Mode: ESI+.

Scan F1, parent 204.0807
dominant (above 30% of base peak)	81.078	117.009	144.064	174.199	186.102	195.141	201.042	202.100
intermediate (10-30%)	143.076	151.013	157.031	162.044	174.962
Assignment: Best ion formula, uncertain: C15H10N+. A better scan would help confirm this. Some main peaks are unassigned, so the spectrum may be mixed. Eluted at 1251 s.

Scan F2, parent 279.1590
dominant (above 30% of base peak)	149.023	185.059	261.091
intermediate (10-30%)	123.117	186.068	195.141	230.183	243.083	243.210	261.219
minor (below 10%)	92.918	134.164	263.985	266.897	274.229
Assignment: Best ion formula, uncertain: C16H23O4+. Eluted at 1132 s.

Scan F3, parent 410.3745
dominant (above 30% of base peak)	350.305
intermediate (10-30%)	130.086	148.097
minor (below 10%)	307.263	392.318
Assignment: Low-mass fragments fit 148.097 C6H14NO3+, 130.086 C6H12NO2+. Ranked ion formulas (unconfirmed): C24H48N3O2+ (score 0.09, explains 55%). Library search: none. Eluted at 1286 s.

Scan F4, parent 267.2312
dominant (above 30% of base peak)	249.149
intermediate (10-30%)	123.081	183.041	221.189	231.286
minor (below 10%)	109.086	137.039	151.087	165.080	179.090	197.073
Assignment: Ion formula C17H31O2+; adduct and structure open. A better scan would help confirm this. Some main peaks are unassigned, so the spectrum may be mixed. Eluted at 1231 s.

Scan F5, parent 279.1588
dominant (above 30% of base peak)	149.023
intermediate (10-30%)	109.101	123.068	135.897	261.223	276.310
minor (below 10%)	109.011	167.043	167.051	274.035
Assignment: C16H23O4+; most likely C16H22O4 as [M+H]+. No structure assigned. Class: Benzene and substituted derivatives. A better scan would help confirm this. Eluted at 1067 s.
Peak assignments: 109.101 = C8H13+; 149.023 = C8H5O3+
Ranked candidates for C16H22O4 [M+H]+: Dibutyl phthalate, CCCCOC(=O)c1ccccc1C(=O)OCCCC, p=12%; Octyl hydrogen phthalate, CCCCCCCCOC(=O)c1ccccc1C(=O)O, p=3%; none of these, p=85%

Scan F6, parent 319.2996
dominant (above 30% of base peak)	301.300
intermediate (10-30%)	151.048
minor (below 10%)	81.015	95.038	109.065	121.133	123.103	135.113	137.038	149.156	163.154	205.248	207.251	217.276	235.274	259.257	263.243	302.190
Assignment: Ion formula C22H39O+; adduct and structure open. A better scan would help confirm this. Some main peaks are unassigned, so the spectrum may be mixed. Eluted at 1268 s.

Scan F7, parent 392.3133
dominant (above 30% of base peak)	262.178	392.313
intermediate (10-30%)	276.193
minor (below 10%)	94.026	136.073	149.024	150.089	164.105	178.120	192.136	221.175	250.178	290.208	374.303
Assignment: Ranked ion formulas (unconfirmed): C22H43NNaO3+ (score 0.15, explains 95%). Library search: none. Eluted at 1265 s.

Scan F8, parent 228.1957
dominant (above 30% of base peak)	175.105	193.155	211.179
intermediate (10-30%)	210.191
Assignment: Ion formula C13H26NO2+; adduct and structure open. A better scan would help confirm this. Some main peaks are unassigned, so the spectrum may be mixed. Eluted at 1277 s.

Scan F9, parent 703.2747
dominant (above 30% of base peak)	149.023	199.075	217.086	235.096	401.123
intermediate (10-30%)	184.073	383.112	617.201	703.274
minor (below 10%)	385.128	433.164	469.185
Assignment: Ranked ion formulas (unconfirmed): C39H43O12+ (score 0.66, explains 96%). The first would be C39H42O12 as [M+H]+. Assuming C39H43O12+: peaks explained: 617.201 C34H33O11+, 469.185 C26H29O8+, 433.164 C26H25O6+, 401.123 C21H21O8+, 385.128 C21H21O7+, 383.112 C21H19O7+, 235.096 C13H15O4+, 217.086 C13H13O3+, 199.075 C13H11O2+, 149.023 C8H5O3+. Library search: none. Eluted at 1308 s.

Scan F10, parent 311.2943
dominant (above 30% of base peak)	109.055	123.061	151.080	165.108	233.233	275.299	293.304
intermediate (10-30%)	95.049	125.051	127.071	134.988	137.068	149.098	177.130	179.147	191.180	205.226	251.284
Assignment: Best ion formula, uncertain: C20H39O2+. Some main peaks are unassigned, so the spectrum may be mixed. Eluted at 1138 s.

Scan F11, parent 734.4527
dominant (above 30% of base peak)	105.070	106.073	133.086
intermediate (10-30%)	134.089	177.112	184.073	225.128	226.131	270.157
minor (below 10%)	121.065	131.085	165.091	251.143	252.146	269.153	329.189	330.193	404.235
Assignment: Low-mass fragments fit 133.086 C6H13O3+, 131.085 C10H11+, 121.065 C8H9O+, 105.070 C8H9+. No formula scored well. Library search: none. Eluted at 1104 s.

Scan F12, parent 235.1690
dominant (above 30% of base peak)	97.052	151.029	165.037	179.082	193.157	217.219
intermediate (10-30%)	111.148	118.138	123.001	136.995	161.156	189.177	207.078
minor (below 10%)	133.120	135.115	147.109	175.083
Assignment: Ion formula C15H23O2+; adduct and structure open. A better scan would help confirm this. Some main peaks are unassigned, so the spectrum may be mixed. Eluted at 1117 s.

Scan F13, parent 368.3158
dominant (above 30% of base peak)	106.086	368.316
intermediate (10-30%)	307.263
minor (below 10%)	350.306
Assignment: Tentatively the lipid FA 18:2 amide of diethanolamine (C22H41NO3, [M+H]+). Eluted at 1152 s.
Peak assignments: 106.086 = C4H12NO2+; 307.263 = C20H35O2+ (loss of C2H7NO); 350.306 = C22H40NO2+ (loss of H2O); 368.316 = C22H42NO3+ (precursor)

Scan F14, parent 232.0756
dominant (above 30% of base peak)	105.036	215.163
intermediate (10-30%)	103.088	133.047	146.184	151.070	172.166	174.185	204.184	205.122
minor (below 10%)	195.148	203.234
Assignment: Ion formula C16H10NO+; adduct and structure open. A better scan would help confirm this. Eluted at 1247 s.

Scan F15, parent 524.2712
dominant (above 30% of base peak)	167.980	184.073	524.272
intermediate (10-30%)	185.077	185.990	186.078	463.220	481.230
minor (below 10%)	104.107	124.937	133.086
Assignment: Low-mass fragments fit 133.086 C6H13O3+, 104.107 C5H14NO+. No formula scored well. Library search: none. Eluted at 1232 s.

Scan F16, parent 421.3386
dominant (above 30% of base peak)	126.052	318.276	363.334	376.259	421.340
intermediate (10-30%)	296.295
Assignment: C23H46N2NaO3+; most likely C23H46N2O3 as [M+Na]+. No structure assigned. Eluted at 1142 s.
Peak assignments: 126.052 = C4H9NNaO2+; 296.295 = C19H38NO+; 318.276 = C19H37NNaO+; 363.334 = C21H44N2NaO+ (loss of C2H2O2); 421.340 = C23H46N2NaO3+ (precursor)
Ranked candidates for C23H46N2O3 [M+Na]+: pendecamaine, CCCCCCCCCCCCCCCC(=O)NCCC[N+](C)(C)CC(=O)[O-], p=45%; none of these, p=55%

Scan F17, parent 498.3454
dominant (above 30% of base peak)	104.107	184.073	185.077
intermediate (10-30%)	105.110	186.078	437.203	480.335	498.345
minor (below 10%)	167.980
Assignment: Best ion formula, uncertain: C24H51NO7P+. The selected precursor is its M+2 isotope peak. Eluted at 1203 s.

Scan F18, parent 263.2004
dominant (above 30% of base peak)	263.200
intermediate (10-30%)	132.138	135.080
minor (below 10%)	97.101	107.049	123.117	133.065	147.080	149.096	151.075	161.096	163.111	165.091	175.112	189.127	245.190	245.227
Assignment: C17H27O2+; most likely C17H26O2 as [M+H]+. No structure assigned. Eluted at 1239 s.
Peak assignments: 97.101 = C7H13+; 107.049 = C7H7O+; 123.117 = C9H15+; 133.065 = C9H9O+; 135.080 = C9H11O+; 147.080 = C10H11O+; 149.096 = C10H13O+; 151.075 = C9H11O2+; 161.096 = C11H13O+; 163.111 = C11H15O+; 165.091 = C10H13O2+ (loss of C7H14); 175.112 = C12H15O+ (loss of C5H12O); 189.127 = C13H17O+ (loss of C4H10O); 245.190 = C17H25O+ (loss of H2O); 263.200 = C17H27O2+ (precursor)

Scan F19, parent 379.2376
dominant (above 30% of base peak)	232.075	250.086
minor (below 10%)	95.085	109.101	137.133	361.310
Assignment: Tentatively Octocrylene, CCCCC(CC)COC(=O)C(C#N)=C(c1ccccc1)c1ccccc1 or a related isomer (C24H27NO2, [M+NH4]+). Another ion of the same compound would help confirm this. Eluted at 1247 s.
Peak assignments: 95.085 = C7H11+; 109.101 = C8H13+; 137.133 = C10H17+; 250.086 = C16H12NO2+

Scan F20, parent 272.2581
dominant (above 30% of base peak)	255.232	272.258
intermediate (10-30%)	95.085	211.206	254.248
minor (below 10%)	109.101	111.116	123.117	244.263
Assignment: C16H34NO2+; most likely C16H33NO2 as [M+H]+. No structure assigned. Class: Organonitrogen compounds. Eluted at 1086 s.
Peak assignments: 95.085 = C7H11+; 109.101 = C8H13+; 111.116 = C8H15+; 123.117 = C9H15+; 211.206 = C14H27O+ (loss of C2H7NO); 244.263 = C15H34NO+ (loss of CO); 254.248 = C16H32NO+ (loss of H2O); 255.232 = C16H31O2+ (loss of NH3); 272.258 = C16H34NO2+ (precursor)
Ranked candidates for C16H33NO2 [M+H]+: Myristoyl Ethanolamide, CCCCCCCCCCCCCC(=O)NCCO, p=17%; none of these, p=83%

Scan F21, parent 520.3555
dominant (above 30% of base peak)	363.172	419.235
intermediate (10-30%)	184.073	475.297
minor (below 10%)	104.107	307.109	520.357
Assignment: Best ion formula, uncertain: C30H51NO4P+. Eluted at 1166 s.
Peak assignments: 184.073 = C5H15NO4P+; 307.109 = C16H20O4P+; 363.172 = C20H28O4P+; 419.235 = C24H36O4P+; 475.297 = C28H44O4P+ (loss of C2H7N); 520.357 = C30H51NO4P+ (precursor)

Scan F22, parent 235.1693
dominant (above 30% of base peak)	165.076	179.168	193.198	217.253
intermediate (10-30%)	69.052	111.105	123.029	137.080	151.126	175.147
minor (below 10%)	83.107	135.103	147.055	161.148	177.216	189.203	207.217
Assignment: Ion formula C15H23O2+; adduct and structure open. A better scan would help confirm this. Some main peaks are unassigned, so the spectrum may be mixed. Eluted at 1178 s.

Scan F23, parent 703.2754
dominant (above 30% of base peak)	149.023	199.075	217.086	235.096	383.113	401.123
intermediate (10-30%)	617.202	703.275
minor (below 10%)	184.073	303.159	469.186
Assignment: Ranked ion formulas (unconfirmed): C39H43O12+ (score 0.55, explains 96%). The first would be C39H42O12 as [M+H]+. Assuming C39H43O12+: peaks explained: 617.202 C34H33O11+, 469.186 C26H29O8+, 401.123 C21H21O8+, 383.113 C21H19O7+, 303.159 C18H23O4+, 235.096 C13H15O4+, 217.086 C13H13O3+, 199.075 C13H11O2+, 149.023 C8H5O3+. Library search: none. Eluted at 1184 s.

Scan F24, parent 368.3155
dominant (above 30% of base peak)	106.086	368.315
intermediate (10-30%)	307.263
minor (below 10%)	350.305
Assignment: Tentatively the lipid FA 18:2 amide of diethanolamine (C22H41NO3, [M+H]+). Eluted at 1208 s.
Peak assignments: 106.086 = C4H12NO2+; 307.263 = C20H35O2+ (loss of C2H7NO); 350.305 = C22H40NO2+ (loss of H2O); 368.315 = C22H42NO3+ (precursor)

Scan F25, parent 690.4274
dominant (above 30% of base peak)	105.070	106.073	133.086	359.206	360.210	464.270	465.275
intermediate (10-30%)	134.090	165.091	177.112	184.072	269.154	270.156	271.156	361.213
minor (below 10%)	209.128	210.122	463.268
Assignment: Low-mass fragments fit 165.091 C10H13O2+, 133.086 C6H13O3+, 105.070 C8H9+. No formula scored well. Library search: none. Eluted at 1134 s.

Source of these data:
Sample origin: Homo sapiens
Instrument: LTQ Orbitrap Velos
Time: 48 h
Treatment: mock infection (no virus)
Method: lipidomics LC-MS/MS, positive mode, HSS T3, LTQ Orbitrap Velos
Material: primary lung fibroblasts
Data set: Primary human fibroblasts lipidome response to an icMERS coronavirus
